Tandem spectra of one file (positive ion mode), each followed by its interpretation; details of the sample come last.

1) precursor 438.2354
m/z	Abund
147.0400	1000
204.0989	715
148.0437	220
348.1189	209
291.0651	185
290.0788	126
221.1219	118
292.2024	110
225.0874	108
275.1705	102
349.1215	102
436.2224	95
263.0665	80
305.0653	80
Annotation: [M+H]+ of C25H31N3O4, probably Dicoumaroyl Spermidine, O=C(C=Cc1ccc(O)cc1)NCCCCNCCCNC(=O)C=Cc1ccc(O)cc1. Estimated probability 0.79. tR 3.7 min.
Candidates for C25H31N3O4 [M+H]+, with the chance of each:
Dicoumaroyl Spermidine, O=C(C=Cc1ccc(O)cc1)NCCCCNCCCNC(=O)C=Cc1ccc(O)cc1, p=79%
not listed, p=21%
Peaks:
292.2024 C21H26N+ (C4H6N2O4 lost)
275.1705 C16H23N2O2+ (C9H9NO2 lost)
263.0665 C17H11O3+ (C8H21N3O lost)
204.0989 C12H14NO2+
147.0400 C7H5N3O+•

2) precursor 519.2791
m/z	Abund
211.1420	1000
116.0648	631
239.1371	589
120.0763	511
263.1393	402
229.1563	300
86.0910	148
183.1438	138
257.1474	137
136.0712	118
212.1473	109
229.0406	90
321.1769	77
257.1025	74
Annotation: C26H39N4O7+; most likely C26H38N4O7 as [M+H]+. No structure assigned. Estimated probability 0.89. tR 3.6 min.
Peaks:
321.1769 C17H25N2O4+ (C9H14N2O3 lost)
263.1393 C19H19O+
257.1474 C12H21N2O4+
239.1371 C12H19N2O3+
229.1563 C16H21O+
211.1420 C11H19N2O2+
120.0763 C3H10N3O2+

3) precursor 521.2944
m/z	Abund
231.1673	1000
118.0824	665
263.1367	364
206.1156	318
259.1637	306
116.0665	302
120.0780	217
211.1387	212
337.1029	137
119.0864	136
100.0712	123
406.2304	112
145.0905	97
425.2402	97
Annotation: Best ion formula, uncertain: C26H41N4O7+. Estimated probability 0.66. tR 3.7 min.
Peaks:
425.2402 C25H33N2O4+ (CH8N2O3 lost)
406.2304 C21H32N3O5+ (C5H9NO2 lost)
263.1367 C14H19N2O3+
259.1637 C12H23N2O4+
231.1673 C11H23N2O3+
211.1387 C6H19N4O4+
206.1156 C12H16NO2+

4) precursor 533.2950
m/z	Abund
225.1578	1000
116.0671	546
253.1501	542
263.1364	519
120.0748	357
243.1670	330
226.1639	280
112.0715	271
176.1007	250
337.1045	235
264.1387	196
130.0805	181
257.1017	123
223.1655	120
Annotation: C27H41N4O7+; most likely C27H40N4O7 as [M+H]+. No structure assigned. This scan alone may not settle the call. Estimated probability 0.84. tR 3.6 min.
Peaks:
263.1364 C14H19N2O3+
253.1501 C13H21N2O3+
243.1670 C12H23N2O3+
225.1578 C12H21N2O2+
176.1007 C6H14N3O3+
120.0748 C3H10N3O2+

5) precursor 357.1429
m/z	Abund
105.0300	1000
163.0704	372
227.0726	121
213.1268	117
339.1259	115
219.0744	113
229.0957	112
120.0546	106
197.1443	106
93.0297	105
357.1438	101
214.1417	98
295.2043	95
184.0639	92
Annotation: Best ion formula, uncertain: C19H21N2O5+. This scan alone may not settle the call. tR 3.6 min.

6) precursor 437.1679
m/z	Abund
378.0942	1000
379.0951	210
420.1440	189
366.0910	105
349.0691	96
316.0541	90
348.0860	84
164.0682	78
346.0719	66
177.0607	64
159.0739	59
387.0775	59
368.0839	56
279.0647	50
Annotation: Ranked ion formulas (unconfirmed): C16H29N4O8S+, score 0.15. tR 4.1 min.

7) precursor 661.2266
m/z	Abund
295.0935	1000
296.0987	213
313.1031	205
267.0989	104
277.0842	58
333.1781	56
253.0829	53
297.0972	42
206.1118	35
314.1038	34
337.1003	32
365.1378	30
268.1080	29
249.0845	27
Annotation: Best ion formula, uncertain: C36H37O12+. Estimated probability 0.66. tR 4.1 min.
Peaks:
313.1031 C18H17O5+
295.0935 C18H15O4+
277.0842 C18H13O3+
267.0989 C17H15O3+
253.0829 C16H13O3+

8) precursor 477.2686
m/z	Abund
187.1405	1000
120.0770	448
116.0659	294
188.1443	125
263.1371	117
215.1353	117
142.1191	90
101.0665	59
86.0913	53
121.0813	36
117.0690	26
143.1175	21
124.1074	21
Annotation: Best ion formula, uncertain: C24H37N4O6+. This scan alone may not settle the call. Some main peaks are unassigned, so the spectrum may be mixed. tR 3.7 min.

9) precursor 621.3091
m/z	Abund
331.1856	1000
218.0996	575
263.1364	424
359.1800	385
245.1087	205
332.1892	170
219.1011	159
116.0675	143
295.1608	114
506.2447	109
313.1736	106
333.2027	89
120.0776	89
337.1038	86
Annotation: C30H45N4O10+; most likely C30H44N4O10 as [M+H]+. No structure assigned. Estimated probability 0.83. tR 3.9 min.
Peaks:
506.2447 C25H36N3O8+ (C5H9NO2 lost)
331.1856 C20H27O4+
313.1736 C15H25N2O5+
295.1608 C15H23N2O4+
263.1364 C14H19N2O3+
218.0996 C9H16NO5+

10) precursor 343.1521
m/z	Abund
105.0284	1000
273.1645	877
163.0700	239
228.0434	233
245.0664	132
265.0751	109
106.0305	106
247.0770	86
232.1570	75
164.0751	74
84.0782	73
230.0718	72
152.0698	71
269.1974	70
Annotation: Composition C20H23O5+; not identified further. This scan alone may not settle the call. Some main peaks are unassigned, so the spectrum may be mixed. tR 3.9 min.

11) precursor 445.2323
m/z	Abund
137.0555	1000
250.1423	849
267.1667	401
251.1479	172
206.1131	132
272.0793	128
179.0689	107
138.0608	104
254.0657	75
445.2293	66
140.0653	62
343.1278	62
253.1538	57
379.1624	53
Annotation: Composition C24H33N2O6+; not identified further. Estimated probability 0.99. tR 3.9 min.
Peaks:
445.2293 precursor
379.1624 C22H23N2O4+ (C2H10O2 lost)
267.1667 C14H23N2O3+ (C10H10O3 lost)
250.1423 C14H20NO3+ (C10H13NO3 lost)
179.0689 C10H11O3+

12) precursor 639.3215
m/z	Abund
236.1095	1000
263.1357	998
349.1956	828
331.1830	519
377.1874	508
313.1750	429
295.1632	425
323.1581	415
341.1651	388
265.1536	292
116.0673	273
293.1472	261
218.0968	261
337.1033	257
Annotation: C30H47N4O11+; most likely C30H46N4O11 as [M+H]+. No structure assigned. Estimated probability 0.89. tR 3.6 min.
Candidates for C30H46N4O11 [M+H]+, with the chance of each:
CC(C)CC(NC(=O)C(NCC(=O)C(O)C(O)C(O)CO)C(C)O)C(=O)NC(Cc1ccccc1)C(=O)N1CCCC1C(=O)O (in silico), p=9%
CCC(C)C(NC(=O)C(NCC(=O)C(O)C(O)C(O)CO)C(C)O)C(=O)NC(Cc1ccccc1)C(=O)N1CCCC1C(=O)O (in silico), p=9%
not listed, p=82%
Peaks:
377.1874 C16H29N2O8+
331.1830 C15H27N2O6+
323.1581 C16H23N2O5+
295.1632 C15H23N2O4+
293.1472 C15H21N2O4+
263.1357 C14H19N2O3+
236.1095 C9H18NO6+

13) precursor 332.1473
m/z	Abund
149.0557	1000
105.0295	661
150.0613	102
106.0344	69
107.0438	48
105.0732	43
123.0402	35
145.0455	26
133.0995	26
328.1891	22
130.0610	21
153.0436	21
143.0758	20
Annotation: Best ion formula, uncertain: C18H22NO5+. This ion alone may not settle the call. Some main peaks are unassigned, so the spectrum may be mixed. tR 3.8 min.

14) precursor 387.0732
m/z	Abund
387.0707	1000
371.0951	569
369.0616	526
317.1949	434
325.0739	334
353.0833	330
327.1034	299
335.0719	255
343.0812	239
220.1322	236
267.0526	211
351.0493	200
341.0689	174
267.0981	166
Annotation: Losses from the precursor: H2S to 353.0833, 2 H2O to 351.0493, CO2 to 343.0812. tR 4.1 min.

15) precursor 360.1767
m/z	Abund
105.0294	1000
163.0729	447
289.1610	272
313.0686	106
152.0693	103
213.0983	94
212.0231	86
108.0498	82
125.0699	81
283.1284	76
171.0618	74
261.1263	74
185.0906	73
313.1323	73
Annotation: Best ion formula, uncertain: C20H26NO5+. This scan alone may not settle the call. Some main peaks are unassigned, so the spectrum may be mixed. tR 3.5 min.

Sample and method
Sample origin: Mus musculus
MS platform: maXis
Sample: strain: C57BL/6NHsd; material: feces
Project: Letrozole Treated Mice Fecal Metabolome
